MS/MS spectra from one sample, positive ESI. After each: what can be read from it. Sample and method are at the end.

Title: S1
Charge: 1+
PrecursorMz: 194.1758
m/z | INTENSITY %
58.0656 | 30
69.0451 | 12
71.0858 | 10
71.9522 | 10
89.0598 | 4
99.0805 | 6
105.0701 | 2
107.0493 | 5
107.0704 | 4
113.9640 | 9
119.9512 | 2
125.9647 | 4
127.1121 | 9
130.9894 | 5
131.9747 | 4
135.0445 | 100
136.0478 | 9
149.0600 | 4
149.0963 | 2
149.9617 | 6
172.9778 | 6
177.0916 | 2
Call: No formula scored well. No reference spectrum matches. Eluted at 2.4 min.

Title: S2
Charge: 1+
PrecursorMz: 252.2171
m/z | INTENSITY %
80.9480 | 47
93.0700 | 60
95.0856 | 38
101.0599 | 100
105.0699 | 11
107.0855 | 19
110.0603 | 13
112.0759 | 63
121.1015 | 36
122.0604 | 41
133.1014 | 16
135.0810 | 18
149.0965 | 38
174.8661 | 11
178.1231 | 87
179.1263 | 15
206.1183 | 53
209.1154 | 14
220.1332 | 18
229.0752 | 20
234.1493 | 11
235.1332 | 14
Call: No formula scored well. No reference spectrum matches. Eluted at 2.7 min.

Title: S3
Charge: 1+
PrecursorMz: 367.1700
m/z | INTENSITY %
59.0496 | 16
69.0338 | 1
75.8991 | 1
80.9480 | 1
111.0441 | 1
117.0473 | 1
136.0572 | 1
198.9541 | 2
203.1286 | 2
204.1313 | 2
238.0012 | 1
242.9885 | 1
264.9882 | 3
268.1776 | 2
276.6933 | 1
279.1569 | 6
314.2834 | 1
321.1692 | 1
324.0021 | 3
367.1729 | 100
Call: By mass alone: 111.0441 C6H7O2+, 69.0338 C4H5O+, 59.0496 C3H7O+. No formula scored well. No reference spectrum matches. Eluted at 3.3 min.

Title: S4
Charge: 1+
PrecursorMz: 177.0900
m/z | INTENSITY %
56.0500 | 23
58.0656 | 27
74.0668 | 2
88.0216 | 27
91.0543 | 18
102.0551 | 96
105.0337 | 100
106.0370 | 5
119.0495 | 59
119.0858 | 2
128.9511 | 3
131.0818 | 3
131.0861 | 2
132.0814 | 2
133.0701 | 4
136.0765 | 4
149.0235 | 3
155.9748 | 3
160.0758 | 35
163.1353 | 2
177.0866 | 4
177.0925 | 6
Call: Ion C6H13N2O4+, likely [M+H]+ of C6H12N2O4; structure open. Much of the strong signal is not assigned to this ion. Eluted at 3.4 min.

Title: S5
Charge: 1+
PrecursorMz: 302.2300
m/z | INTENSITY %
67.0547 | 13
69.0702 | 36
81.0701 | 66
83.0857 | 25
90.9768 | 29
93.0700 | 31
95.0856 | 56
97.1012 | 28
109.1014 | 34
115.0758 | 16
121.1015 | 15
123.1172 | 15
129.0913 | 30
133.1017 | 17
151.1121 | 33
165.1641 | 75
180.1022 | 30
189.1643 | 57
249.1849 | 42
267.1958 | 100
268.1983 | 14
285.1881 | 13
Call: By mass alone: 97.1012 C7H13+, 95.0856 C7H11+, 93.0700 C7H9+, 83.0857 C6H11+, 81.0701 C6H9+, 69.0702 C5H9+, 67.0547 C5H7+. No formula scored well. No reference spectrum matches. Eluted at 4.6 min.

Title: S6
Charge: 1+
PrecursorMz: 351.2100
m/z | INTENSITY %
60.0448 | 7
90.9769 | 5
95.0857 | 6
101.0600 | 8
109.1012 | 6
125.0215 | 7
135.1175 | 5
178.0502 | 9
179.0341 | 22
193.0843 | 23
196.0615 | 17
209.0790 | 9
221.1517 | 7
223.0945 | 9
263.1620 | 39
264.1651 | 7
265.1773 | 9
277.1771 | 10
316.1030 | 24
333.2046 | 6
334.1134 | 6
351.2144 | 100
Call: By mass alone: 135.1175 C10H15+, 109.1012 C8H13+, 101.0600 C5H9O2+, 95.0857 C7H11+, 60.0448 C2H6NO+. No formula scored well. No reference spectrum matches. Eluted at 4.9 min.

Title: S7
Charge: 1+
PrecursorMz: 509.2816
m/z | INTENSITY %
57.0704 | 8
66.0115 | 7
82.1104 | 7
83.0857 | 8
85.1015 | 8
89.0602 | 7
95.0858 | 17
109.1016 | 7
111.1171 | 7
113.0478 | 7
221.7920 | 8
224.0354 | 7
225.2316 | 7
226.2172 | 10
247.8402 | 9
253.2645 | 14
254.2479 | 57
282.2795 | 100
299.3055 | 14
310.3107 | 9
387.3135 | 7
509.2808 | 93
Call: Best ion formula, uncertain: C29H43NaO4P+. This ion alone may not settle the call. Much of the strong signal is not assigned to this ion. Eluted at 6.0 min.

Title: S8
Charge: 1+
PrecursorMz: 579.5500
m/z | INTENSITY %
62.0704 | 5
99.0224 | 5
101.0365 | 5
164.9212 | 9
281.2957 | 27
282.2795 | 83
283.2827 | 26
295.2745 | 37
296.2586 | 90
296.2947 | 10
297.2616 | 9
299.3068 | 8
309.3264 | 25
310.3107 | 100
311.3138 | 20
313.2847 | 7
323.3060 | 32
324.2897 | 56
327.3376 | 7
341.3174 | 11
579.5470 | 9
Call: Ion C36H71N2O3+, likely [M+H]+ of C36H70N2O3; structure open. Eluted at 6.9 min.
Structure candidates for C36H70N2O3 [M+H]+, most likely first: 0.15 CCCCCCCCCCCCCCCC(=O)NCCN(C(C)=O)C(=O)CCCCCCCCCCCCCCC (in silico); 0.85 none of these
Peak formulas, by exact mass: 281.2957 = C18H37N2+; 282.2795 = C18H36NO+; 295.2745 = C18H35N2O+; 296.2586 = C18H34NO2+; 296.2947 = C19H38NO+; 299.3068 = C18H39N2O+; 309.3264 = C20H41N2+; 310.3107 = C20H40NO+; 313.2847 = C18H37N2O2+; 323.3060 = C20H39N2O+; 324.2897 = C20H38NO2+; 327.3376 = C20H43N2O+; 341.3174 = C20H41N2O2+; 579.5470 = C36H71N2O3+ (precursor)

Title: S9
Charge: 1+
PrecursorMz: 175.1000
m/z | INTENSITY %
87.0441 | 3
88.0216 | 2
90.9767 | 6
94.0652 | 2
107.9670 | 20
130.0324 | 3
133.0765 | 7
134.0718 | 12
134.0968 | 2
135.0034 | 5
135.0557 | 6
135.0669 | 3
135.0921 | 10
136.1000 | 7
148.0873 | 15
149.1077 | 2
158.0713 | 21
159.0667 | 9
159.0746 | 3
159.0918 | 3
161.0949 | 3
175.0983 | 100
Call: Best ion formula, uncertain: C9H11N4+. Eluted at 7.6 min.
Peak formulas, by exact mass: 94.0652 = C6H8N+ (C3H3N3 lost); 133.0765 = C8H9N2+ (CH2N2 lost); 134.0718 = C7H8N3+ (C2H3N lost); 135.0669 = C6H7N4+ (C3H4 lost); 135.0921 = C8H11N2+ (CN2 lost); 148.0873 = C8H10N3+ (HCN lost); 158.0713 = C9H8N3+ (NH3 lost); 159.0667 = C8H7N4+ (CH4 lost); 175.0983 = C9H11N4+ (precursor)

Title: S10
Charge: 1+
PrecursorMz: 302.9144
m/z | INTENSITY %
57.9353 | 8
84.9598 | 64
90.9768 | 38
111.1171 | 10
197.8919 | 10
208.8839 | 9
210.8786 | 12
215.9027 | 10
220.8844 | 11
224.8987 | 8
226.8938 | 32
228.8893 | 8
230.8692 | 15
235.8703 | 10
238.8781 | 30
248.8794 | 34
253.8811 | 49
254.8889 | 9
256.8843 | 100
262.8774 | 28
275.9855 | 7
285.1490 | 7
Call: Likely inorganic or metal-containing ion. Eluted at 8.0 min.

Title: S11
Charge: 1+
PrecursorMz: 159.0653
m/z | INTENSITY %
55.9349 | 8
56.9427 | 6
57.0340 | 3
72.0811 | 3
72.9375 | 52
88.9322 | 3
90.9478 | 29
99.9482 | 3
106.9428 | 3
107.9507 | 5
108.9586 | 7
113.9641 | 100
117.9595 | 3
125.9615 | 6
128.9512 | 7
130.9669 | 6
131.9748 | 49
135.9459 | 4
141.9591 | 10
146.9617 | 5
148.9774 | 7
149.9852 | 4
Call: Composition C7H11O4+; not identified further. May be an in-source fragment. Much of the strong signal is not assigned to this ion. Eluted at 8.1 min.

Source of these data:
Organism: Mus musculus
Instrument: Q Exactive
Sample: material: blood plasma; time: 10 weeks
Study: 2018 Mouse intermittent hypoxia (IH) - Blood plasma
Keywords: intermittent hypoxia, Blood plasma
